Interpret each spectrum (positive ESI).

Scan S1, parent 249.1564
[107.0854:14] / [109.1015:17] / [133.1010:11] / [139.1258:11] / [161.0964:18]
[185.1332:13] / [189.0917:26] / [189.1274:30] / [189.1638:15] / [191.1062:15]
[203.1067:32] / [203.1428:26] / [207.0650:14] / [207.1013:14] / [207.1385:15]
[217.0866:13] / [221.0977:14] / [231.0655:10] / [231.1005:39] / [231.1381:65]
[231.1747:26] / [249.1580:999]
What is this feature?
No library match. No confident formula. By mass alone: 107.0854 C8H11+. Elutes at 0.8 min.

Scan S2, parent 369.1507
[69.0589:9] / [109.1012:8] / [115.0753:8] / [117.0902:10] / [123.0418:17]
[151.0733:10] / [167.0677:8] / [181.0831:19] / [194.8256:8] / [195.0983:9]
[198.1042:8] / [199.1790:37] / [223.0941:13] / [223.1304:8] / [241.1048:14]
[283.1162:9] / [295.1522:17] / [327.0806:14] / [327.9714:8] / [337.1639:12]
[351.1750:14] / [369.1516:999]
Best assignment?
Ion formula probably C16H26NaO8+. Elutes at 5.7 min.

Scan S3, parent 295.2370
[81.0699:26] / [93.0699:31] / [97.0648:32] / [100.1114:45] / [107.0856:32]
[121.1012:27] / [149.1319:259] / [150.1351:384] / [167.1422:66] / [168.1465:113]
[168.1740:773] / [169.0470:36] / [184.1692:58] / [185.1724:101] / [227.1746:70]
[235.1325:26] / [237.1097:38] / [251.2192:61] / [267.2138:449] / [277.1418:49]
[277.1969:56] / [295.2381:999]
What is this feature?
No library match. No confident formula. By mass alone: 168.1740 C11H22N+, 167.1422 C11H19O+, 149.1319 C11H17+, 100.1114 C6H14N+. Elutes at 6.0 min.

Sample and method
Source given for the study: environmental samples
Acquired on: LTQ Orbitrap Elite
Sample: material: sea spray aerosol on filter
Dataset: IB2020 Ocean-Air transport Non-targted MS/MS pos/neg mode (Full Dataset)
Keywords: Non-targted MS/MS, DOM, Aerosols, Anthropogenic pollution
